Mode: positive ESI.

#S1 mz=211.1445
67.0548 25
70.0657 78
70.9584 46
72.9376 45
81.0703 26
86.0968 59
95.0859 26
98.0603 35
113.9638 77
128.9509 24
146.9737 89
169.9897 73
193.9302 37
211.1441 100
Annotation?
C11H19N2O2+; most likely C11H18N2O2 as [M+H]+. No structure assigned. Retention time: 6.3 min.

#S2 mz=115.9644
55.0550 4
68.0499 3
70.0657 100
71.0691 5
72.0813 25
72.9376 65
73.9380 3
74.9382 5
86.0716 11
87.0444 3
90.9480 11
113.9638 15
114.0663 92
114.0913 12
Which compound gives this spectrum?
No confident formula. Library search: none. Retention time: 6.3 min.

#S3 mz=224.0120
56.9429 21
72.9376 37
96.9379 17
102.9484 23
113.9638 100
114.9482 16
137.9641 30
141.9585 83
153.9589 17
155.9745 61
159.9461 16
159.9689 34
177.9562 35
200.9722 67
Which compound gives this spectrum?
Reads as inorganic or metal-containing ion. Retention time: 6.3 min.

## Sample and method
Species: Mus musculus
Acquired on: Q Exactive Plus
This injection: material: large intestine tissue; treatment: none (uninfected); time: 10 days of treatment; intestine segment position: A; health: uninfected
Dataset: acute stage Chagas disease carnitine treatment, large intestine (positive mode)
